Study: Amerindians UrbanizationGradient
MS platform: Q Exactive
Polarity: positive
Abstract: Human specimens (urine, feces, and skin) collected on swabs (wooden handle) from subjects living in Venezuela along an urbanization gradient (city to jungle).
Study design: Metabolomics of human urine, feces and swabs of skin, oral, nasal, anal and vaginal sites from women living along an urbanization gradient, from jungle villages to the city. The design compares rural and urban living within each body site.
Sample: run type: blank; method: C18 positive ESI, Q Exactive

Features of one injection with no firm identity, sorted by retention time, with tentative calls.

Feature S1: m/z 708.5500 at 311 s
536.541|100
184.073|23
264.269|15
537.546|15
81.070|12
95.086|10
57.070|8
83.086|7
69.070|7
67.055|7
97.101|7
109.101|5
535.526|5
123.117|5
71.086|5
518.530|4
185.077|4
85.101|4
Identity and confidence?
Fragments with one fitting formula: 95.086 C7H11+, 83.086 C6H11+, 81.070 C6H9+, 69.070 C5H9+, 57.070 C4H9+. No confident formula. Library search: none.

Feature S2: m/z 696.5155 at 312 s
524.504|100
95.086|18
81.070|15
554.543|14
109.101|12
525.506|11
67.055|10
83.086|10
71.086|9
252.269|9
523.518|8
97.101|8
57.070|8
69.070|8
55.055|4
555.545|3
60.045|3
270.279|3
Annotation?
Fragments with one fitting formula: 109.101 C8H13+, 95.086 C7H11+, 83.086 C6H11+, 81.070 C6H9+, 67.055 C5H7+. Ranked ion formulas (unconfirmed): C38H70N3O8+ (97% of fragment height). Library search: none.

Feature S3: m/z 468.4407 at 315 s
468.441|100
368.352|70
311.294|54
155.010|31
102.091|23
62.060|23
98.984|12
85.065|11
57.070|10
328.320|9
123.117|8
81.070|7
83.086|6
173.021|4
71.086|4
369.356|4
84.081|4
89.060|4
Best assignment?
Tentatively CCCCCCCCCCCCCCCCCC(=O)OCCN1C(C)(C)CC(O)CC1(C)C or a related isomer (C29H57NO3, [M+H]+). Likely class: Fatty Acyls.
Chance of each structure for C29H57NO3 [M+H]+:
- CCCCCCCCCCCCCCCCCC(=O)OCCN1C(C)(C)CC(O)CC1(C)C 40%
- none of these 60%

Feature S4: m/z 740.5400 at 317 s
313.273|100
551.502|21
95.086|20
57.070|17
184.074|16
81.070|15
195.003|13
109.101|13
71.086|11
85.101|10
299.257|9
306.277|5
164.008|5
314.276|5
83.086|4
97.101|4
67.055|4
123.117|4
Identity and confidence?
Ion formula probably C38H79NO10P+.

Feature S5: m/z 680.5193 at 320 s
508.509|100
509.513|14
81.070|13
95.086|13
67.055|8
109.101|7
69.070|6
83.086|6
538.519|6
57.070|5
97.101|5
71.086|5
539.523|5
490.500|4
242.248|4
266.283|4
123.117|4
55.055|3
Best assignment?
Fragments with one fitting formula: 109.101 C8H13+, 95.086 C7H11+, 81.070 C6H9+, 69.070 C5H9+, 67.055 C5H7+. No confident formula. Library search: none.

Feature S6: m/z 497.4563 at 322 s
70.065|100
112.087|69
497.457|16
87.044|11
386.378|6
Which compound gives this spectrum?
Fragments with one fitting formula: 87.044 C4H7O2+, 70.065 C4H8N+. No confident formula. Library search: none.

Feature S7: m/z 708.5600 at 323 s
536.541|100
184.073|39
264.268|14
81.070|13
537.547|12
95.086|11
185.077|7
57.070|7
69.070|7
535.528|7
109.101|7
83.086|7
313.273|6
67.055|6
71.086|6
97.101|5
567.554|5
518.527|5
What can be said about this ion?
Fragments with one fitting formula: 109.101 C8H13+, 95.086 C7H11+, 81.070 C6H9+, 69.070 C5H9+, 57.070 C4H9+. No confident formula. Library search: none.

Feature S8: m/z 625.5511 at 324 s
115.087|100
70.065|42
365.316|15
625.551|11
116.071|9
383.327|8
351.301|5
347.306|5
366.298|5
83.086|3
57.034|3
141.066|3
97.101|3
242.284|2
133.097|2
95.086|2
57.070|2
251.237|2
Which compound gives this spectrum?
Likely formula C37H72N2O5 ([M+H]+, ion C37H73N2O5+). Likely class: Carboxylic acids and derivatives.
Chance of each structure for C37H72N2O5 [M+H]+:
- Ornithine-containing lipid, CC(C)CCCCCCCCCCCC(=O)OC(CCCCCCCCCCCC(C)C)CC(=O)NC(CCCN)C(=O)O 19%
- CCCCCCCCCCCCCCC(CC(=O)NC(CCCN)C(=O)O)OC(=O)CCCCCCCCCCCC(C)C (in silico) 5%
- none of these 76%

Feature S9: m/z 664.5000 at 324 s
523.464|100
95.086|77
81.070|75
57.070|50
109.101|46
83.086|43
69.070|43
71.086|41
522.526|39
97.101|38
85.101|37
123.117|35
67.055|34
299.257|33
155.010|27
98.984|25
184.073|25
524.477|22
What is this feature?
Fragments with one fitting formula: 109.101 C8H13+, 95.086 C7H11+, 83.086 C6H11+, 81.070 C6H9+, 57.070 C4H9+. No confident formula. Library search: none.

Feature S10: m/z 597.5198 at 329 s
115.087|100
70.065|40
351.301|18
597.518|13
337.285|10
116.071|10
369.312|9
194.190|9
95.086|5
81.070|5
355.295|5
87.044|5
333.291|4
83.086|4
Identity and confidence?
Likely formula C35H68N2O5 ([M+H]+, ion C35H69N2O5+). Likely class: Carboxylic acids and derivatives.
Chance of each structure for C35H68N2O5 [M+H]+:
- CCCCCCCCCCCCC(CC(=O)NC(CCCN)C(=O)O)OC(=O)CCCCCCCCCCCC(C)C (in silico) 10%
- CC(C)CCCCCCCCCCCC(=O)OC(CCCCCCCCCC(C)C)CC(=O)NC(CCCN)C(=O)O (in silico) 5%
- CCCCCCCCCCCCCCC(=O)OC(CCCCCCC)CCCCCCC(=O)NC(CCCN)C(=O)O 3%
- 5-amino-2-(9-undecanoyloxynonadecanoylamino)pentanoic acid, CCCCCCCCCCC(=O)OC(CCCCCCCCCC)CCCCCCCC(=O)NC(CCCN)C(=O)O 3%
- none of these 79%

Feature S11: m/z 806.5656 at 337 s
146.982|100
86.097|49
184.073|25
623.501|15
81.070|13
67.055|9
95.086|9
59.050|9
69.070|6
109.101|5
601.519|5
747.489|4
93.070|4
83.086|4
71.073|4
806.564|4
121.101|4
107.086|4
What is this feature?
Likely formula C44H82NO8P ([M+Na]+, ion C44H82NNaO8P+). Likely class: Glycerophospholipids.

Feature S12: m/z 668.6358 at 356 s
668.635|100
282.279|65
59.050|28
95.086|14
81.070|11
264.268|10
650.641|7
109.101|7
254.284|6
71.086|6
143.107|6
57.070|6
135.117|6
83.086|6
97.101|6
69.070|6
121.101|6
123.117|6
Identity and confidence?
Fragments with one fitting formula: 109.101 C8H13+, 95.086 C7H11+, 81.070 C6H9+, 71.086 C5H11+, 59.050 C3H7O+. Ranked ion formulas (unconfirmed): C45H82NO2+ (96% of fragment height). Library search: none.

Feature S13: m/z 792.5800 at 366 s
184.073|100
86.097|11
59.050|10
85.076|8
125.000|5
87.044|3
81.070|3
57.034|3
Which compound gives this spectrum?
Fragments with one fitting formula: 86.097 C5H12N+, 85.076 C4H9N2+, 59.050 C3H7O+. No confident formula. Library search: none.

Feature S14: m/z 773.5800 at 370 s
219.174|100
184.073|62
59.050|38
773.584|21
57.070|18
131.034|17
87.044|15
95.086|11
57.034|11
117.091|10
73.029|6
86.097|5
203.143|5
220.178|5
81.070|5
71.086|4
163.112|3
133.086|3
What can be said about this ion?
A weak lead: PC 34:3, C42H78NO8P, [M+NH4]+.

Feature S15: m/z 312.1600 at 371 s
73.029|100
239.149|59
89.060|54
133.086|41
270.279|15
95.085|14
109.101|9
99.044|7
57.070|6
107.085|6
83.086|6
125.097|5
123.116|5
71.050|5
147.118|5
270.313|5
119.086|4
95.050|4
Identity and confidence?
Fragments with one fitting formula: 109.101 C8H13+, 95.085 C7H11+, 89.060 C4H9O2+, 73.029 C3H5O2+, 57.070 C4H9+. No confident formula. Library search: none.

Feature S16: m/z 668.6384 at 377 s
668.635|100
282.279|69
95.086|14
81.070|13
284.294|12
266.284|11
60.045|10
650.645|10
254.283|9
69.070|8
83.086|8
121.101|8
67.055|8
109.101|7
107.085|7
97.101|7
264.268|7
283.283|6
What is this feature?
Fragments with one fitting formula: 95.086 C7H11+, 83.086 C6H11+, 81.070 C6H9+, 69.070 C5H9+, 60.045 C2H6NO+. Ranked ion formulas (unconfirmed): C42H86NO2S+ (91% of fragment height). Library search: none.

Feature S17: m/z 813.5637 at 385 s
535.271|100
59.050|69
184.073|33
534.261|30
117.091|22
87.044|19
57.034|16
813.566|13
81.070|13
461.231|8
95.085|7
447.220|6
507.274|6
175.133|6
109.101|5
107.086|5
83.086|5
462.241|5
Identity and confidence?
Fragments with one fitting formula: 95.085 C7H11+, 87.044 C4H7O2+, 81.070 C6H9+, 59.050 C3H7O+, 57.034 C3H5O+. No confident formula. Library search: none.

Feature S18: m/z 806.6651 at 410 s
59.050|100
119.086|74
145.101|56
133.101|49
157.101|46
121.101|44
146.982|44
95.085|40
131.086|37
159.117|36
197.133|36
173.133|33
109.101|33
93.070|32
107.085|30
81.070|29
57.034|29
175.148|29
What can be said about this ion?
Fragments with one fitting formula: 157.101 C12H13+, 145.101 C11H13+, 133.101 C10H13+, 119.086 C9H11+, 59.050 C3H7O+. No confident formula. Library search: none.

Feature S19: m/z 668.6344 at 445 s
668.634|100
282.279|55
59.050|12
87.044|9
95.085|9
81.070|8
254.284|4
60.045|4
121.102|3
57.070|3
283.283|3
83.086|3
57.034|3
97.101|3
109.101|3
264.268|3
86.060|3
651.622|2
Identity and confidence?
Fragments with one fitting formula: 95.085 C7H11+, 87.044 C4H7O2+, 81.070 C6H9+, 60.045 C2H6NO+, 59.050 C3H7O+. Ranked ion formulas (unconfirmed): C45H82NO2+ (93% of fragment height). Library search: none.

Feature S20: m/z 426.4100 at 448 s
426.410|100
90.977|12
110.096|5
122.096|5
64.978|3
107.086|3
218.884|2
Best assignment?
Ion formula probably C30H52N+. Another ion of the same compound would help confirm this.

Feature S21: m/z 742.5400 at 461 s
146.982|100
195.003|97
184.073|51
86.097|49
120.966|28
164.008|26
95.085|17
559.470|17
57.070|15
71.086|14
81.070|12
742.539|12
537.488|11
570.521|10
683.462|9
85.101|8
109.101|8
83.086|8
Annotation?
Ion formula C41H77NO8P+; adduct and structure open. A better scan would help confirm this.

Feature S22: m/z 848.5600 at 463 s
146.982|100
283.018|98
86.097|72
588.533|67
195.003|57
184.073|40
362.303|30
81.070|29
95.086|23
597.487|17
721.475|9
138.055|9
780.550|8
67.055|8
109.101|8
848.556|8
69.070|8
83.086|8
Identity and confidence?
Fragments with one fitting formula: 109.101 C8H13+, 95.086 C7H11+, 86.097 C5H12N+, 81.070 C6H9+, 67.055 C5H7+. No confident formula. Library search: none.

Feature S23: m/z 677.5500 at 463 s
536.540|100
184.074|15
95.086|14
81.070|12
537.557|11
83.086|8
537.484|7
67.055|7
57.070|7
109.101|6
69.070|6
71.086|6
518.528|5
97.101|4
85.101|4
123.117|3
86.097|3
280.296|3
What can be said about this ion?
Fragments with one fitting formula: 95.086 C7H11+, 83.086 C6H11+, 81.070 C6H9+, 67.055 C5H7+, 57.070 C4H9+. No confident formula. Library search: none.

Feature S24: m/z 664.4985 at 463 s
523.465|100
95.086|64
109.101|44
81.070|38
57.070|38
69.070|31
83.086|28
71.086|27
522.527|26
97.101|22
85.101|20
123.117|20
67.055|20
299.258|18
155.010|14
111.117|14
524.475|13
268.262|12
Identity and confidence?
Fragments with one fitting formula: 109.101 C8H13+, 95.086 C7H11+, 81.070 C6H9+, 69.070 C5H9+, 57.070 C4H9+. No confident formula. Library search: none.

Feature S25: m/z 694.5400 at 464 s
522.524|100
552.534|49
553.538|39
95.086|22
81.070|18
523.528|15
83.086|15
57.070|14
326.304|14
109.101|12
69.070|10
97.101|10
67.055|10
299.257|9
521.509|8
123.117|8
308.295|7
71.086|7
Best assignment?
Fragments with one fitting formula: 109.101 C8H13+, 95.086 C7H11+, 83.086 C6H11+, 81.070 C6H9+, 57.070 C4H9+. Ranked ion formulas (unconfirmed): C44H72NO5+ (95% of fragment height). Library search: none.

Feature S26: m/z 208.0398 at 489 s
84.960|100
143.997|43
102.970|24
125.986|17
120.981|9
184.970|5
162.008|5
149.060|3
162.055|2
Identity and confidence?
Reads as calcium adduct ion (CaC7H10N3O2+).

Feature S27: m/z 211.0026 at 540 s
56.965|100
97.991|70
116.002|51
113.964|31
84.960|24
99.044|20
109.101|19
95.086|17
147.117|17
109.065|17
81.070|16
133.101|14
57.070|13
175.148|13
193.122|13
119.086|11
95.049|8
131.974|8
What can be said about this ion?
No confident formula. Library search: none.
